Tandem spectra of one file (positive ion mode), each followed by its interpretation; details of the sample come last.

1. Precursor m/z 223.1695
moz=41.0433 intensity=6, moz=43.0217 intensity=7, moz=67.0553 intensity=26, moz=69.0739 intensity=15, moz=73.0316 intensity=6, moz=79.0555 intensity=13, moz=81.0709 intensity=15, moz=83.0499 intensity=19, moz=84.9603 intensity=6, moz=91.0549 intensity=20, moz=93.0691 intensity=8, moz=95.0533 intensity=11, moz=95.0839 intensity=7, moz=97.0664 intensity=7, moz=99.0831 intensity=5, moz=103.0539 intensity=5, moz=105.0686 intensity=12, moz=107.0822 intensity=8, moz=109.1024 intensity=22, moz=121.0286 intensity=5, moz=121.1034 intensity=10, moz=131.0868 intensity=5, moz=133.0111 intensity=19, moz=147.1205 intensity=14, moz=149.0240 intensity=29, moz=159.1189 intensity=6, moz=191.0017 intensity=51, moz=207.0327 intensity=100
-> Peaks explained: 109.1024 C8H13+, 91.0549 C7H7+, 83.0499 C5H7O+, 67.0553 C5H7+. Ion C14H23O2+, likely [M+H]+ of C14H22O2; structure open. Much of the strong signal is not assigned to this ion. Eluted at 4.5 min.

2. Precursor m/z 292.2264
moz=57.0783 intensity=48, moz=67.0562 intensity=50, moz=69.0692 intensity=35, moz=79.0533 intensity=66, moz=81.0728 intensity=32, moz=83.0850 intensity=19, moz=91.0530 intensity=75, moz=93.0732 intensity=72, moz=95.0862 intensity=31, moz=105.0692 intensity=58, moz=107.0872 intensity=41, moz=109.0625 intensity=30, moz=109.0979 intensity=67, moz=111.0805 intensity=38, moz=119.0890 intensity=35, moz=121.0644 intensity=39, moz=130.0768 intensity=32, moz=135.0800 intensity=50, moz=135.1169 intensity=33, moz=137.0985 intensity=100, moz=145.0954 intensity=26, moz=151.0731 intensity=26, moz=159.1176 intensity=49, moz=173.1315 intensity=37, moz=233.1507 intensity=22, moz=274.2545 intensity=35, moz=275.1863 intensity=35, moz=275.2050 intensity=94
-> Main product ions: 159.1176 C12H15+, 135.0800 C9H11O+, 107.0872 C8H11+, 105.0692 C8H9+, 91.0530 C7H7+, 79.0533 C6H7+. Best ion formula, uncertain: C18H30NO2+. Much of the strong signal is not assigned to this ion. Eluted at 4.6 min.

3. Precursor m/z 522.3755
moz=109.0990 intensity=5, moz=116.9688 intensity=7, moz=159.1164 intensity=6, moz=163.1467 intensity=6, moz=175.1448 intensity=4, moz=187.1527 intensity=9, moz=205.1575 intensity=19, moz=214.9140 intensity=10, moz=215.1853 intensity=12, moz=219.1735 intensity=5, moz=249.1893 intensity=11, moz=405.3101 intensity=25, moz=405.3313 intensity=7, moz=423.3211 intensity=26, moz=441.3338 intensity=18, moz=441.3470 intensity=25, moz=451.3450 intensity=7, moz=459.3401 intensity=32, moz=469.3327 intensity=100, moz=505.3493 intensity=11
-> Neutral losses: NH3 to 505.3493. Tentative formulas, best first: C29H52N3O3S+ 0.16. Eluted at 4.7 min.

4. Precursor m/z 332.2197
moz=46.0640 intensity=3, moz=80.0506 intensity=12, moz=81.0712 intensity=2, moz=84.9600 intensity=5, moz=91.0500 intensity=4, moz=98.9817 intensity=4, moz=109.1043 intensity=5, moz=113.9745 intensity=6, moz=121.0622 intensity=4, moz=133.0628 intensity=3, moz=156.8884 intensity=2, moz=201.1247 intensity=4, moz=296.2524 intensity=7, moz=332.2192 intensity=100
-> Fragments with one fitting formula: 81.0712 C6H9+, 80.0506 C5H6N+, 46.0640 C2H8N+. Eluted at 4.6 min.

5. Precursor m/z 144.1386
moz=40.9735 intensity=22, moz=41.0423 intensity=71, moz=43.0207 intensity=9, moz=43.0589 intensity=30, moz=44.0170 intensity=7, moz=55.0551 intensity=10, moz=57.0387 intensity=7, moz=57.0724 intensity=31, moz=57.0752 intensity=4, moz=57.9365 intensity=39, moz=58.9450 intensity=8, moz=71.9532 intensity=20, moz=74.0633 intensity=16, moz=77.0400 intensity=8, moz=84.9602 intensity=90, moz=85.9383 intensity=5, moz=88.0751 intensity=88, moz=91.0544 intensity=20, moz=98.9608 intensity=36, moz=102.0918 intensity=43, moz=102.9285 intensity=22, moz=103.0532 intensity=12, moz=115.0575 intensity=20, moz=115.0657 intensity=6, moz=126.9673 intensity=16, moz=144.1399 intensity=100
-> Neutral losses: C3H6 to 102.0918, C4H8 to 88.0751. Main product ions: 102.0918 C5H12NO+, 88.0751 C4H10NO+, 55.0551 C4H7+. Ion formula C8H18NO+; adduct and structure open. Much of the strong signal is not assigned to this ion. Eluted at 4.8 min.

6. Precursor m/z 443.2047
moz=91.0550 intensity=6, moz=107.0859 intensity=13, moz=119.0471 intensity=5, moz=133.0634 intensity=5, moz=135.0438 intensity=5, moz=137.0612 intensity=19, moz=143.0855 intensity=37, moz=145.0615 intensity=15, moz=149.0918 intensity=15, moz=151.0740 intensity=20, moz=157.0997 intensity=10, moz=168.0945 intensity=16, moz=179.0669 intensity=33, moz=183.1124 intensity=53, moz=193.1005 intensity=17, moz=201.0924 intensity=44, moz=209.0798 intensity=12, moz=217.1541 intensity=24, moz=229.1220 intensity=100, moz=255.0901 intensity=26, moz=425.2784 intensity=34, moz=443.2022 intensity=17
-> Ion C25H31O7+, likely [M+H]+ of C25H30O7; structure open. This scan alone may not settle the call. Confidence 0.75. Eluted at 4.6 min.
Structure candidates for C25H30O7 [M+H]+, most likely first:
- C=C1CC(OC(=O)C(=CCO)CC(=O)C(C)=CCO)C2C(=C)C(=O)OC2C2C(C)=CCC12, p=15%
- C=C1CC(OC(=O)C(=CCO)COC(=O)C(C)=CC)C2C(=C)C(=O)OC2C2C(C)=CCC12, p=5%
- none of these, p=80%

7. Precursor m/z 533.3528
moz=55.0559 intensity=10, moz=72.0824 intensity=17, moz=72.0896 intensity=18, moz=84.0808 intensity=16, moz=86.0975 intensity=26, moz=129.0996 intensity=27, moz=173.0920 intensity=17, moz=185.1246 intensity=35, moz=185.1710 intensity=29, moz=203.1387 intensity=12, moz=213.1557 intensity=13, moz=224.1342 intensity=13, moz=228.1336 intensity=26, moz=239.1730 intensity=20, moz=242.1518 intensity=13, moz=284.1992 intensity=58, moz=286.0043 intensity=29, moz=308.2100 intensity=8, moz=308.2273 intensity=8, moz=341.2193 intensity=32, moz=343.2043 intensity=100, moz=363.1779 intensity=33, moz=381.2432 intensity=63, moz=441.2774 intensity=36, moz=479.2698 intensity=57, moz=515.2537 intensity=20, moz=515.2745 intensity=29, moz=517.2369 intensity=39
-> Fragments with one fitting formula: 86.0975 C5H12N+, 84.0808 C5H10N+, 72.0824 C4H10N+, 55.0559 C4H7+. Possible markers: 86.0975 (leucine or isoleucine immonium), 84.0808 (lysine or pipecolate immonium). Eluted at 4.8 min.

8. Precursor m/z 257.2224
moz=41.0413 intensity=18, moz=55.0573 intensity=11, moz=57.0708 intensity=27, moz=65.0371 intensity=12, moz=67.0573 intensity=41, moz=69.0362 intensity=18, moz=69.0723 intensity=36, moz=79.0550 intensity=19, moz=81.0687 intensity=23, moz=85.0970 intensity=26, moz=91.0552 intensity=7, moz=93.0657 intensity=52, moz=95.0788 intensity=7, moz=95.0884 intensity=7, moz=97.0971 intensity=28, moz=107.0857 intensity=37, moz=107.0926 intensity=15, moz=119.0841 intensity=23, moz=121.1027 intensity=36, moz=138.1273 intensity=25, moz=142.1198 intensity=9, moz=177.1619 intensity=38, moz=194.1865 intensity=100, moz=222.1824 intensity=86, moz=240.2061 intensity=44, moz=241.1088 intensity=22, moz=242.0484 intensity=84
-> Ion formula C14H29N2O2+; adduct and structure open. This scan alone may not settle the call. Eluted at 4.6 min.

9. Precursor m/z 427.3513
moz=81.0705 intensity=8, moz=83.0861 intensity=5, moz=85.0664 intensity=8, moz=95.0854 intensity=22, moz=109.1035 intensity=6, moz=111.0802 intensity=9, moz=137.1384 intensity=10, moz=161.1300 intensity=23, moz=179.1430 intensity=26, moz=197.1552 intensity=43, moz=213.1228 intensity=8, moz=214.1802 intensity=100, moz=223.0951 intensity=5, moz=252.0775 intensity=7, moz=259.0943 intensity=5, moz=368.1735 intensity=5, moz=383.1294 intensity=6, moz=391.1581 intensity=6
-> Main product ions: 214.1802 C12H24NO2+, 197.1552 C12H21O2+, 179.1430 C12H19O+, 161.1300 C7H17N2O2+, 111.0802 C7H11O+, 95.0854 C7H11+. Best ion formula, uncertain: C24H47N2O4+. Confidence 0.65. Eluted at 4.7 min.

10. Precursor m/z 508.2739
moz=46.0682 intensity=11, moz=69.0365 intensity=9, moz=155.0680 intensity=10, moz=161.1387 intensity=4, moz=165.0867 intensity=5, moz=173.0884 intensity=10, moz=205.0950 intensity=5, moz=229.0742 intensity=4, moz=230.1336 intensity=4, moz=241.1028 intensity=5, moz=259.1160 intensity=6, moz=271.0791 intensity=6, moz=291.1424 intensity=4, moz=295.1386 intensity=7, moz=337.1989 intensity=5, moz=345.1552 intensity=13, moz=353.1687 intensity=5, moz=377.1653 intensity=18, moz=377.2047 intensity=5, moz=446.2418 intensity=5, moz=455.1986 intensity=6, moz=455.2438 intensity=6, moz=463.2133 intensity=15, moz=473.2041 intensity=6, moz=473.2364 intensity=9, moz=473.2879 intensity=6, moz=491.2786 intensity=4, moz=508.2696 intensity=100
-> Neutral losses: H2O + NH3 to 473.2364, C2H7N to 463.2133. Fragments with one fitting formula: 161.1387 C6H17N4O+. Eluted at 4.7 min.

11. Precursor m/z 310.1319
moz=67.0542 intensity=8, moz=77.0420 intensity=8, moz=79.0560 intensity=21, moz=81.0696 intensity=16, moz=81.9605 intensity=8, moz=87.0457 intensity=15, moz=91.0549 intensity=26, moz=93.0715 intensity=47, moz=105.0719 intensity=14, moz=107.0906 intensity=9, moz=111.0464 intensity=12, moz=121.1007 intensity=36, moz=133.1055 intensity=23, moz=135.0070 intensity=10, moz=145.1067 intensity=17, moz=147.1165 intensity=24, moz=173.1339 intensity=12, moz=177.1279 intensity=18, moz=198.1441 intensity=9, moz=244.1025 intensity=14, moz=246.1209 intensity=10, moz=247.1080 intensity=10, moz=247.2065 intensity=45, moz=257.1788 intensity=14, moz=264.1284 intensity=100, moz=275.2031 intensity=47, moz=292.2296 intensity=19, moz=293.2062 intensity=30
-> Neutral losses: CH2O2 to 264.1284. Fragments with one fitting formula: 93.0715 C7H9+, 91.0549 C7H7+, 87.0457 C4H7O2+. Possible markers: 91.0549 (benzyl or tropylium). Eluted at 4.8 min.

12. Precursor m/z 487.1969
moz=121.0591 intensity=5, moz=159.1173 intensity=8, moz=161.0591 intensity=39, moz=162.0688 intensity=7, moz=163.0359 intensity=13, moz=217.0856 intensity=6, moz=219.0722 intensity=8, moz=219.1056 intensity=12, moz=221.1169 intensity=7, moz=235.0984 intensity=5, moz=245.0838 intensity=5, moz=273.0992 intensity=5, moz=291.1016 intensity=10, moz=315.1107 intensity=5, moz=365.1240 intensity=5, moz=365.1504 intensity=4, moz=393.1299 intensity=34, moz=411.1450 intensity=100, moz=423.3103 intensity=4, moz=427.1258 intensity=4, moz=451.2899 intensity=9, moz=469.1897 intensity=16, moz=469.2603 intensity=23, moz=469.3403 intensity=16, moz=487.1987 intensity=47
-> Neutral losses: H2O to 469.1897. Fragments with one fitting formula: 159.1173 C12H15+. Tentative formulas, best first: C27H27N4O5+ 0.10. Eluted at 4.7 min.

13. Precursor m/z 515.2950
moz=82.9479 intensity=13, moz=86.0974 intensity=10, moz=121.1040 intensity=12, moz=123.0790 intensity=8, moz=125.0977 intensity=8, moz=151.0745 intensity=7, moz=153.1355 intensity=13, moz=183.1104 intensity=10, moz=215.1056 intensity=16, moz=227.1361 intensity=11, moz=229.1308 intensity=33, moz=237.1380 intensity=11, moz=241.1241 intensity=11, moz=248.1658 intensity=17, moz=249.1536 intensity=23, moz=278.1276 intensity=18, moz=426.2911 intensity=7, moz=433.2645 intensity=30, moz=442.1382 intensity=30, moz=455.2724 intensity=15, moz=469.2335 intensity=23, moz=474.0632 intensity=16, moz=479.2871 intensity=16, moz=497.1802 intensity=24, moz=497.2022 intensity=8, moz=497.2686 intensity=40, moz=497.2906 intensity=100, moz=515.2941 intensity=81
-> Neutral losses: C2H4O2 to 455.2724. Fragments with one fitting formula: 125.0977 C8H13O+, 86.0974 C5H12N+. Eluted at 4.8 min.

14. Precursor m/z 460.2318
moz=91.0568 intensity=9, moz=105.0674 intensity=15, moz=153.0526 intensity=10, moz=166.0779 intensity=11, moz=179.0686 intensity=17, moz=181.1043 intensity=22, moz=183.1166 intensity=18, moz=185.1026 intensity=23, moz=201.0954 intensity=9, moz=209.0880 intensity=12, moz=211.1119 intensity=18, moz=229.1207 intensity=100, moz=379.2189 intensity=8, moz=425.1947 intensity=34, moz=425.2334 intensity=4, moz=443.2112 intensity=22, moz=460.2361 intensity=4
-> Neutral losses: H2O + NH3 to 425.1947. Best ion formula, uncertain: C25H34NO7+. Another ion of the same compound would help confirm this. Confidence 0.74. Eluted at 4.6 min.

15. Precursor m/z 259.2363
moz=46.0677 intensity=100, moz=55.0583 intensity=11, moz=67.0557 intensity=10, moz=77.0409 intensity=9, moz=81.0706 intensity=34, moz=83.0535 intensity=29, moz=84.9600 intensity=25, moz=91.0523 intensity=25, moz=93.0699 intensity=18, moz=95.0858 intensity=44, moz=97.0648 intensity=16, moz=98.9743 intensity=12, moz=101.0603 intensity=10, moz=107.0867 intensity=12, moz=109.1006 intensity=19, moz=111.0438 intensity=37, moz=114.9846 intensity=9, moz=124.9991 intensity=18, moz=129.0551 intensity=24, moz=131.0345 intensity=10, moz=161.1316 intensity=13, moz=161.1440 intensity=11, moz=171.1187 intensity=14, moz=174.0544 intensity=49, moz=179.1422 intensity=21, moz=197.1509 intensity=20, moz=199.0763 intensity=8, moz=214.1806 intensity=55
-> No annotation. Eluted at 4.6 min.

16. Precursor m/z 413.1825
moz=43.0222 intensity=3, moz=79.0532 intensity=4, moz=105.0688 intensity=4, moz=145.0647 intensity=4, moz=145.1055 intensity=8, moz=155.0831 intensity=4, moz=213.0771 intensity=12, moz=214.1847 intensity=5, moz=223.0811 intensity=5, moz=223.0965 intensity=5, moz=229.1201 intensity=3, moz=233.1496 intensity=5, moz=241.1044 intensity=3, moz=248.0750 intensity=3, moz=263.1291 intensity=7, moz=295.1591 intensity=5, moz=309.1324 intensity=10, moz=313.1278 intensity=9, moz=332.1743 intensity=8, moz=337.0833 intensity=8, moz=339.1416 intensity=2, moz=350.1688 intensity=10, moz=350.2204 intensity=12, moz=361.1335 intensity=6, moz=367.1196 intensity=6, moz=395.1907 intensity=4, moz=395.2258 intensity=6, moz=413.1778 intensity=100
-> Ion C18H30NaO9+, likely [M+Na]+ of C18H30O9; structure open. Class: Carboxylic acids and derivatives. Another ion of the same compound would help confirm this. Confidence 0.87. Eluted at 4.7 min.

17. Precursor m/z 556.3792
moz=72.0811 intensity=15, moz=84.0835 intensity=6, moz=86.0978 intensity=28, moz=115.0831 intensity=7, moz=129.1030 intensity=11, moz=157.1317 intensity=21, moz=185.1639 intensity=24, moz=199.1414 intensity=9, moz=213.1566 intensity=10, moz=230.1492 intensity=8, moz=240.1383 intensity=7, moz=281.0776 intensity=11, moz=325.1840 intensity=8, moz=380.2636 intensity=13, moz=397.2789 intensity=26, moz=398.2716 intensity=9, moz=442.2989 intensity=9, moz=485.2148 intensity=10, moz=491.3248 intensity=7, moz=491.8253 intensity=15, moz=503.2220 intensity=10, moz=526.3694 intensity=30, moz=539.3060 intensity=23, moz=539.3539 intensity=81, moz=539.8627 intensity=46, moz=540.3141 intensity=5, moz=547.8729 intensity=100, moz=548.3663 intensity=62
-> Neutral losses: NH3 to 539.3539, CH2O to 526.3694. Fragments with one fitting formula: 86.0978 C5H12N+, 72.0811 C4H10N+. Possible markers: 86.0978 (leucine or isoleucine immonium). Eluted at 4.7 min.

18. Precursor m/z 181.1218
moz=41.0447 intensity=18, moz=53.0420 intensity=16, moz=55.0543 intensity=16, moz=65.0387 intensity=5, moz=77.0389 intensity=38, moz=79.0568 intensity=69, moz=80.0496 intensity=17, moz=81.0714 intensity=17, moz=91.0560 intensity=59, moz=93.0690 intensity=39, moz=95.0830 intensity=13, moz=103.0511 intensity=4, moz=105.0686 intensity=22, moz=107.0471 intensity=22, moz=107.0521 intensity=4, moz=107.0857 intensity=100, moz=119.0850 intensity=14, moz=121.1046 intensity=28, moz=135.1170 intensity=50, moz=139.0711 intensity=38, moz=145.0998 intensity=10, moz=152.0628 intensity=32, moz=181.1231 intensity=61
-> Neutral losses: 2 H2O to 145.0998, CH2O2 to 135.1170. Best ion formula, uncertain: C11H17O2+. This scan alone may not settle the call. Eluted at 4.6 min.

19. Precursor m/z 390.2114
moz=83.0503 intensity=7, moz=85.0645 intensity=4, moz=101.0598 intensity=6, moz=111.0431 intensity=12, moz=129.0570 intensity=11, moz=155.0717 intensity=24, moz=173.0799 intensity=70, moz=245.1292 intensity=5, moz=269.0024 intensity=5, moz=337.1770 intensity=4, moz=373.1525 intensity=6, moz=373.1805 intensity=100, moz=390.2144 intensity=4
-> Peaks explained: 173.0799 C8H13O4+, 155.0717 C8H11O3+, 111.0431 C6H7O2+. Ion C18H32NO8+, likely [M+NH4]+ of C18H28O8; structure open. Class: Carboxylic acids and derivatives. Confidence 0.98. Eluted at 4.7 min.
Structure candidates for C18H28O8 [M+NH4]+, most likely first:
- O=C1CCCCC(=O)OCCOC(=O)CCCCC(=O)OCCCCO1 (in silico), p=11%
- none of these, p=89%

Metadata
Source given for the study: unidentified soil organisms
Acquired on: TripleTOF 5600
Method: positive mode, TripleTOF 5600
Material: soil
Data set: Nitrogen deposition soil samples
Repository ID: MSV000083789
